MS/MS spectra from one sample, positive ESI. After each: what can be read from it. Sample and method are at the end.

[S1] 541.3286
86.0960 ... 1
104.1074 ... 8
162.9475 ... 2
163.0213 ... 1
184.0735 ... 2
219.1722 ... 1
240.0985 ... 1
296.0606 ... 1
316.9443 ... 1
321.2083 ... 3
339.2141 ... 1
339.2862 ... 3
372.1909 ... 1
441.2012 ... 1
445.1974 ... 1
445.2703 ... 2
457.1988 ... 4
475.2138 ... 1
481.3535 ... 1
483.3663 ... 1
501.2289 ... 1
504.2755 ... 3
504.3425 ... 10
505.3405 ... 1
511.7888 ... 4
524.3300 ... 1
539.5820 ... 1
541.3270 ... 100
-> Low-mass fragments fit 104.1074 C5H14NO+, 86.0960 C5H12N+. Often a marker: 104.1074 (choline); isomers are possible. Eluted at 110 s.

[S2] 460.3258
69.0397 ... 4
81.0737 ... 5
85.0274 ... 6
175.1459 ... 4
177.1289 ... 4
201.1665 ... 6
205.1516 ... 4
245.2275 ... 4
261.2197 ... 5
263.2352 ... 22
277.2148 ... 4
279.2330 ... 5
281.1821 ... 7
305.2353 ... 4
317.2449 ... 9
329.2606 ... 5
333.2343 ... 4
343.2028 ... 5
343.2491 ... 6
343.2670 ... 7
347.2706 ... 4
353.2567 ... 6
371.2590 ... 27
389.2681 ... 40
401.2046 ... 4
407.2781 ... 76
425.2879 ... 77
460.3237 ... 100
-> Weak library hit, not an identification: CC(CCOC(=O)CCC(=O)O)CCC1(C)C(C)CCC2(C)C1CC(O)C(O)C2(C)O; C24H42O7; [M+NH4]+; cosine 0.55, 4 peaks. Eluted at 109 s.

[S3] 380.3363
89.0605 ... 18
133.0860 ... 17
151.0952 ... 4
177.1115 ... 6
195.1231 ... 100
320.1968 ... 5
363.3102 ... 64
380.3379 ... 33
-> [M+NH4]+ of C20H42O5; probably 3,6,9,12-Tetraoxatetracosan-1-ol, CCCCCCCCCCCCOCCOCCOCCOCCO or a near isomer. Class: Organooxygen compounds. Estimated probability 0.79. Eluted at 109 s.
Ranked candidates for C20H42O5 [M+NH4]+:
3,6,9,12-Tetraoxatetracosan-1-ol, CCCCCCCCCCCCOCCOCCOCCOCCO: 0.79
2-[2-[2-[2-(3-methylundecoxy)ethoxy]ethoxy]ethoxy]ethanol, CCCCCCCCC(C)CCOCCOCCOCCOCCO: 0.04
something else: 0.17
Annotated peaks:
380.3379 = C20H46NO5+ (precursor)
363.3102 = C20H43O5+ loss of NH3
195.1231 = C8H19O5+

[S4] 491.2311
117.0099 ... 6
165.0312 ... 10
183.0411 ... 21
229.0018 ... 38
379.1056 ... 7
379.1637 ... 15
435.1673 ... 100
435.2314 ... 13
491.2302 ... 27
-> Ion formula probably C23H41O7P2+. Estimated probability 0.59. Eluted at 110 s.
Annotated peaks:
491.2302 = C23H41O7P2+ (precursor)
435.1673 = C19H33O7P2+ loss of C4H8
379.1056 = C15H25O7P2+
229.0018 = C5H11O6P2+
165.0312 = C5H10O4P+

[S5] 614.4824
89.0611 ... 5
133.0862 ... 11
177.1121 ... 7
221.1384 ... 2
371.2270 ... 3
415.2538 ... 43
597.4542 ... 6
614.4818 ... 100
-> Ion C31H68NO10+, likely [M+NH4]+ of C31H64O10; structure open. Estimated probability 0.85. Eluted at 113 s.
Ranked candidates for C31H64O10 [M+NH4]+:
CCCCCCCCCCCCCOCCOCCOCCOCCOCCOCCOCCOCCOCCO: 0.05
CCCCCCCC(CCCCC)OCCOCCOCCOCCOCCOCCOCCOCCOCCO: 0.05
CCCCCCCCCCCC(C)OCCOCCOCCOCCOCCOCCOCCOCCOCCO (in silico): 0.03
something else: 0.87
Annotated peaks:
614.4818 = C31H68NO10+ (precursor)
597.4542 = C31H65O10+ loss of NH3
415.2538 = C18H39O10+
371.2270 = C16H35O9+
221.1384 = C10H21O5+
177.1121 = C8H17O4+
133.0862 = C6H13O3+

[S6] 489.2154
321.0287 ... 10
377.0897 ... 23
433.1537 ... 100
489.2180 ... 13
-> Ion formula probably C23H39O7P2+. Another ion of the same compound would help confirm this. Estimated probability 0.71. Eluted at 127 s.
Annotated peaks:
489.2180 = C23H39O7P2+ (precursor)
433.1537 = C19H31O7P2+ loss of C4H8
377.0897 = C15H23O7P2+
321.0287 = C11H15O7P2+

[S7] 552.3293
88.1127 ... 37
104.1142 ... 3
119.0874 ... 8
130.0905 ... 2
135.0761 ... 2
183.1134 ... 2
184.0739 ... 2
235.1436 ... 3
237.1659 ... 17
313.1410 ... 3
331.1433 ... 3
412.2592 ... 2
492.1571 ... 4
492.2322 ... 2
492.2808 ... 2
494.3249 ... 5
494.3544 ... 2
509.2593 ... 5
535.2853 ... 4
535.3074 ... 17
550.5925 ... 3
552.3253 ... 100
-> Losses from the precursor: NH3 to 535.3074. Low-mass fragments fit 88.1127 C5H14N+. Eluted at 115 s.

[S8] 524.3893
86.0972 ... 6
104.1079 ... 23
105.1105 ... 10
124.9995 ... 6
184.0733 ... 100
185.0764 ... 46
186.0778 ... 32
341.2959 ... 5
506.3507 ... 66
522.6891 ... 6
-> Low-mass fragments fit 104.1079 C5H14NO+, 86.0972 C5H12N+. Often a marker: 104.1079 (choline); isomers are possible. Eluted at 107 s.

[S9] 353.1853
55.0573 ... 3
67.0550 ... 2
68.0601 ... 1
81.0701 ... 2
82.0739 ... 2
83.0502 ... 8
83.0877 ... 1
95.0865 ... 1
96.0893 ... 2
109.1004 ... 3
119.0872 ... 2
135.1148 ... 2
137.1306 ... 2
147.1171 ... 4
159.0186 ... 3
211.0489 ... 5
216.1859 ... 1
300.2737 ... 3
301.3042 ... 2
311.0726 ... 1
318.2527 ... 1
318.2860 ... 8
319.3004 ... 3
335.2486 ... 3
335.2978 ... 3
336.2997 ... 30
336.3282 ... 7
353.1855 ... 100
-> Low-mass fragments fit 147.1171 C11H15+, 83.0502 C5H7O+, 81.0701 C6H9+, 67.0550 C5H7+. Eluted at 124 s.

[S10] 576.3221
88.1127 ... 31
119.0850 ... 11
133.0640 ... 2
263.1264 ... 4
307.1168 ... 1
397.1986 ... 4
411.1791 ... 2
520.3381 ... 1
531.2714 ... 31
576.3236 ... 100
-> Low-mass fragments fit 88.1127 C5H14N+. Candidate ion formulas, none certain: C26H52NNaO9P+, score 0.37. Eluted at 127 s.

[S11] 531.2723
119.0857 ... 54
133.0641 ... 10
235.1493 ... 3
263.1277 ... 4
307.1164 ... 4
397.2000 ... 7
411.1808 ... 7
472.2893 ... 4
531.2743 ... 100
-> Ion formula probably C33H39O6+. Another ion of the same compound would help confirm this. Estimated probability 0.77. Eluted at 126 s.
Annotated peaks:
531.2743 = C33H39O6+ (precursor)
411.1808 = C24H27O6+
397.2000 = C24H29O5+
307.1164 = C16H19O6+
263.1277 = C15H19O4+
235.1493 = C18H19+
133.0641 = C9H9O+
119.0857 = C9H11+

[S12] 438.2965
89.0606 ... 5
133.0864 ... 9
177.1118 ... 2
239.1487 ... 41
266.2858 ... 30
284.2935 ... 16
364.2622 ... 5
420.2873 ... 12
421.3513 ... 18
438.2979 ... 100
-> Ion formula probably C21H45NO6P+. Estimated probability 0.53. Eluted at 122 s.
Annotated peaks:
438.2979 = C21H45NO6P+ (precursor)
420.2873 = C21H43NO5P+ loss of H2O
364.2622 = C18H39NO4P+ loss of C3H6O2
284.2935 = C18H38NO+
266.2858 = C18H36N+

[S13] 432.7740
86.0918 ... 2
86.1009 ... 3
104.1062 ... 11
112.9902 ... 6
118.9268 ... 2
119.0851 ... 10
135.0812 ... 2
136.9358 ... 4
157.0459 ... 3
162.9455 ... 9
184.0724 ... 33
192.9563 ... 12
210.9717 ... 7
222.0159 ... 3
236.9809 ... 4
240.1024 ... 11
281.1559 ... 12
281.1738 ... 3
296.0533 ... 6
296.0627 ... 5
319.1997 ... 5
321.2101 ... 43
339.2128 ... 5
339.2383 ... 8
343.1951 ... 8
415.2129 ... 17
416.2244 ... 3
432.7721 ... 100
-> Low-mass fragments fit 135.0812 C9H11O+, 119.0851 C9H11+, 104.1062 C5H14NO+. Often a marker: 104.1062 (choline); isomers are possible. Eluted at 109 s.

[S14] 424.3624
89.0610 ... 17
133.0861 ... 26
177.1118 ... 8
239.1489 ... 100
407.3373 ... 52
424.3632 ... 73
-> [M+NH4]+ of C22H46O6; probably Laureth-5, CCCCCCCCCCCCOCCOCCOCCOCCOCCO or a near isomer. Class: Organooxygen compounds. Estimated probability 0.78. Eluted at 106 s.
Ranked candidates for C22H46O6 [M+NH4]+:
Laureth-5, CCCCCCCCCCCCOCCOCCOCCOCCOCCO: 0.78
CCCCCCCCCCC(C)OCCOCCOCCOCCOCCO: 0.04
something else: 0.18
Annotated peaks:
424.3632 = C22H50NO6+ (precursor)
407.3373 = C22H47O6+ loss of NH3
239.1489 = C10H23O6+

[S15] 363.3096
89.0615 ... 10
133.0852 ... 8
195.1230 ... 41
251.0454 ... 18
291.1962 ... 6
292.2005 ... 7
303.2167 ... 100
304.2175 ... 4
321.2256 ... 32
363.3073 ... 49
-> The ion is C20H43O5+. A better scan would help confirm this. Much of the strong signal is not assigned to this ion. Eluted at 112 s.

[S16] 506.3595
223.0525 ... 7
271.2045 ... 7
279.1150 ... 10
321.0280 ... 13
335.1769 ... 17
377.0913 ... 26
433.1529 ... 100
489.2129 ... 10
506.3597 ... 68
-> Ion formula probably C26H53NO6P+. Much of the strong signal is not assigned to this ion. Eluted at 122 s.

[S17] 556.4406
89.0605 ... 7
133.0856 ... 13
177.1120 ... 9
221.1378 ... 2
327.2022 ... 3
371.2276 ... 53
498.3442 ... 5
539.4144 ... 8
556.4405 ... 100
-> [M+NH4]+ of C28H58O9; probably Octaethylene glycol monododecyl ether, CCCCCCCCCCCCOCCOCCOCCOCCOCCOCCOCCOCCO or a near isomer. Class: Organooxygen compounds. Estimated probability 0.71. Eluted at 97 s.
Ranked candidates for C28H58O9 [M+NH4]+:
Octaethylene glycol monododecyl ether, CCCCCCCCCCCCOCCOCCOCCOCCOCCOCCOCCOCCO: 0.71
something else: 0.29
Annotated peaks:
556.4405 = C28H62NO9+ (precursor)
539.4144 = C28H59O9+ loss of NH3
371.2276 = C16H35O9+
327.2022 = C14H31O8+
221.1378 = C10H21O5+
177.1120 = C8H17O4+
133.0856 = C6H13O3+
89.0605 = C4H9O2+

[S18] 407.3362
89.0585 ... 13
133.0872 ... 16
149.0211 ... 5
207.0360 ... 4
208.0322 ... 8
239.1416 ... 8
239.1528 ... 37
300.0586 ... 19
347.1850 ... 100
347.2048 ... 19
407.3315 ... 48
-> Ion formula probably C22H47O6+. A better scan would help confirm this. Much of the strong signal is not assigned to this ion. Eluted at 106 s.

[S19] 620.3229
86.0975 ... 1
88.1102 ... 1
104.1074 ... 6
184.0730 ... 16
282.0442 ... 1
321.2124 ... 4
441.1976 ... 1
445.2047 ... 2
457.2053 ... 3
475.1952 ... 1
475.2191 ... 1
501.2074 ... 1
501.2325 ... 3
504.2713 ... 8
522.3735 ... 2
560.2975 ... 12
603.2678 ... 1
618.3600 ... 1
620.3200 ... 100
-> Low-mass fragments fit 104.1074 C5H14NO+, 86.0975 C5H12N+. Often a marker: 104.1074 (choline); isomers are possible. Eluted at 108 s.

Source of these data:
Organism or sample type: Rattus norvegicus
Genotype: low capacity runner
Material: plasma
Time: 52 weeks of diet
Feeding state: Fed
Treatment: caloric restriction 40%
Method: reversed phase LC-QTOF
Study: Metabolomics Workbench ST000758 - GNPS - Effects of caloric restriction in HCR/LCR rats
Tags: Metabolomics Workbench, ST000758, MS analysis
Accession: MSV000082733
